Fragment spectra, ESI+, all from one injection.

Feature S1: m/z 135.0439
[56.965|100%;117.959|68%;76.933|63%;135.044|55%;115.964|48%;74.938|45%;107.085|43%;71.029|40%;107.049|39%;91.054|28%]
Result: No formula scored well. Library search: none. Retention time: 6.6 min.

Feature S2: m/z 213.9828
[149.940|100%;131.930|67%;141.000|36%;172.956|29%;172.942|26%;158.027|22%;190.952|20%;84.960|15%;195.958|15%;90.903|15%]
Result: Likely inorganic or metal-containing ion. Retention time: 8.0 min.

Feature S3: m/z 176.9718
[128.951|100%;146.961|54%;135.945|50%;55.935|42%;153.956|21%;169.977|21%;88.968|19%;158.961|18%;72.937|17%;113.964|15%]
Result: Likely inorganic or metal-containing ion. Retention time: 7.1 min.

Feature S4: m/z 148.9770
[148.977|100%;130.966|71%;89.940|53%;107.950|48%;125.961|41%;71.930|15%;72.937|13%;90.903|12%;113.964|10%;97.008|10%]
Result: Likely inorganic or metal-containing ion. Retention time: 6.9 min.

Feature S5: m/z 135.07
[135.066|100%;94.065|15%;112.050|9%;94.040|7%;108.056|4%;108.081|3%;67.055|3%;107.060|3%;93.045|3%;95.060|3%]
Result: No formula scored well. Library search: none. Retention time: 5.7 min.

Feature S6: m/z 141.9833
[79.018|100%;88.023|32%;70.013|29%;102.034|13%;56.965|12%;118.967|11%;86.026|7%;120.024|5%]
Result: No formula scored well. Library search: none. Retention time: 10.2 min.

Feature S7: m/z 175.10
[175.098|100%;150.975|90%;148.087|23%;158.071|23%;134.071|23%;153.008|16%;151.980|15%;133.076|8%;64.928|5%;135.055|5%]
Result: No formula scored well. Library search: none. Retention time: 5.8 min.

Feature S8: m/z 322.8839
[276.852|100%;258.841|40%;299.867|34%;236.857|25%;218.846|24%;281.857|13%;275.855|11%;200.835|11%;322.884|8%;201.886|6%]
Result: Likely inorganic or metal-containing ion. Retention time: 6.0 min.

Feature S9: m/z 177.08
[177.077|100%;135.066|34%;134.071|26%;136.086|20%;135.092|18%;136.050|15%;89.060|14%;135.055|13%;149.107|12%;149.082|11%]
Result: No formula scored well. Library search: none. Retention time: 5.7 min.

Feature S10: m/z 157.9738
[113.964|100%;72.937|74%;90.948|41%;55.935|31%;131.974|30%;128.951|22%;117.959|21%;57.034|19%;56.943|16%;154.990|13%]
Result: Likely inorganic or metal-containing ion. Retention time: 8.7 min.

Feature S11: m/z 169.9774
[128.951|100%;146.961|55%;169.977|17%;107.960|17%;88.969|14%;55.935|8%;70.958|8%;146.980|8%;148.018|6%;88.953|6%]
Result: Likely inorganic or metal-containing ion. Retention time: 9.7 min.

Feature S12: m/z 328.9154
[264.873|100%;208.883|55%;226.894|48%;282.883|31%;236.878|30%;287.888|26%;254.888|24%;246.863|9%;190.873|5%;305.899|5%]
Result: Likely inorganic or metal-containing ion. Retention time: 10.2 min.

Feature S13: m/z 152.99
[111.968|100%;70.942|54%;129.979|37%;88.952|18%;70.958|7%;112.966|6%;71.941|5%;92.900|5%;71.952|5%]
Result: Likely inorganic or metal-containing ion. Retention time: 7.3 min.

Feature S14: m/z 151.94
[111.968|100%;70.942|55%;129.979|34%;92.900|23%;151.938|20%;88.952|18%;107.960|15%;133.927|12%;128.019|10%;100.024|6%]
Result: Likely inorganic or metal-containing ion. Retention time: 8.0 min.

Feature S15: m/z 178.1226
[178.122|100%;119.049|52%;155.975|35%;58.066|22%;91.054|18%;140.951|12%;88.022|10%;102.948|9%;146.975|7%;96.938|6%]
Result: No formula scored well. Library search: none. Retention time: 9.8 min.

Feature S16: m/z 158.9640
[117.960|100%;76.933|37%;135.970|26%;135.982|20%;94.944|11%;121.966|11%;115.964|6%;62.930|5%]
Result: Likely inorganic or metal-containing ion. Retention time: 5.9 min.

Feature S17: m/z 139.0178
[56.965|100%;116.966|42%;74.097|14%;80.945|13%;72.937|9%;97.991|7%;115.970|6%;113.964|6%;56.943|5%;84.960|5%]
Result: Likely inorganic or metal-containing ion. Retention time: 9.0 min.

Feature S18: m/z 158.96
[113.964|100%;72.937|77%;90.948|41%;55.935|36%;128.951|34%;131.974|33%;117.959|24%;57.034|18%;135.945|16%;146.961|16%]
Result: Likely inorganic or metal-containing ion. Retention time: 7.7 min.

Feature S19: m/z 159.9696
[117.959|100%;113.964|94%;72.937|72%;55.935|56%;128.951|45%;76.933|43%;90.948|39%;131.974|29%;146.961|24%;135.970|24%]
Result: Likely inorganic or metal-containing ion. Retention time: 6.6 min.

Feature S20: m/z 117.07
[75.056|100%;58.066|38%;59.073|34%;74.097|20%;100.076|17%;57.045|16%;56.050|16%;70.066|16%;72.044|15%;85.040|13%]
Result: No formula scored well. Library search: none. Retention time: 5.7 min.

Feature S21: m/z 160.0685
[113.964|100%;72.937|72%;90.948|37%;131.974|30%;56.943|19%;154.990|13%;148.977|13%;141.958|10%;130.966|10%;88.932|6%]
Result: Likely inorganic or metal-containing ion. Retention time: 9.3 min.

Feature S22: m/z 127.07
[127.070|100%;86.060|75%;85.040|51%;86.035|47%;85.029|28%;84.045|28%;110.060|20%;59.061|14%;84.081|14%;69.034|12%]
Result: No formula scored well. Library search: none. Retention time: 5.7 min.

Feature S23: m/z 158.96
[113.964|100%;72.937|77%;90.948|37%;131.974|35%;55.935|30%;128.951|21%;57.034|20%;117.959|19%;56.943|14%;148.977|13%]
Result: Likely inorganic or metal-containing ion. Retention time: 9.3 min.

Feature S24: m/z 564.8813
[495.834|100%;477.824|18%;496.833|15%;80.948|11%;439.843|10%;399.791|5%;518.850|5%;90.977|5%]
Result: Likely inorganic or metal-containing ion. Retention time: 5.8 min.

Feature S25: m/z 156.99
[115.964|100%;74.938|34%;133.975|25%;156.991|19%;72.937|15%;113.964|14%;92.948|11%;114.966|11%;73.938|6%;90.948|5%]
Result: Likely inorganic or metal-containing ion. Retention time: 6.1 min.

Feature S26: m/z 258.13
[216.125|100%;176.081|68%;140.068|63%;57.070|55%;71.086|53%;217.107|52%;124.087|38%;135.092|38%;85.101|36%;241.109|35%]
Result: No formula scored well. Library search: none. Retention time: 5.8 min.

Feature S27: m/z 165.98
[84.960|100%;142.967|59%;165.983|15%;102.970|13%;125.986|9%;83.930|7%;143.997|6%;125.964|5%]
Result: Likely inorganic or metal-containing ion. Retention time: 6.3 min.

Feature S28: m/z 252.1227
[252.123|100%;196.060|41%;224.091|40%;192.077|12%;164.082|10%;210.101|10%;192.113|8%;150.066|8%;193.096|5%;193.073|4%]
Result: No formula scored well. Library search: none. Retention time: 5.7 min.

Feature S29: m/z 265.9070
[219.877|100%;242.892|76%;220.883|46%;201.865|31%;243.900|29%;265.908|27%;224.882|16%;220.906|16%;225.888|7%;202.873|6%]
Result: Likely inorganic or metal-containing ion. Retention time: 6.4 min.

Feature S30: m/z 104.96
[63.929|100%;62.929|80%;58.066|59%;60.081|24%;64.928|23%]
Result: Likely inorganic or metal-containing ion. Retention time: 6.0 min.

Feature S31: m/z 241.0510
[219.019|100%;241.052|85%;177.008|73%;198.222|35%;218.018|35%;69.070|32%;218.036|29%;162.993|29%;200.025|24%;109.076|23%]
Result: No formula scored well. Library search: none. Retention time: 5.9 min.

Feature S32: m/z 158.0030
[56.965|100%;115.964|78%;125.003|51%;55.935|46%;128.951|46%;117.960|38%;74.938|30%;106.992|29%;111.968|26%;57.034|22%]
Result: Likely inorganic or metal-containing ion. Retention time: 9.8 min.

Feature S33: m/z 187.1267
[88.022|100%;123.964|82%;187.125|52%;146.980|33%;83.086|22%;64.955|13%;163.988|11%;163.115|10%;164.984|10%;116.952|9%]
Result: No formula scored well. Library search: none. Retention time: 10.1 min.

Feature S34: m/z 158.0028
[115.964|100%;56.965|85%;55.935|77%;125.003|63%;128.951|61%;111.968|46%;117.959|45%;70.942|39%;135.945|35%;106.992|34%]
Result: Likely inorganic or metal-containing ion. Retention time: 8.2 min.

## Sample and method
MS platform: Q Exactive
Sample: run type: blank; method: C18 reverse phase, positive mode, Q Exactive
Data set: ONR Primary - plasma
Accession: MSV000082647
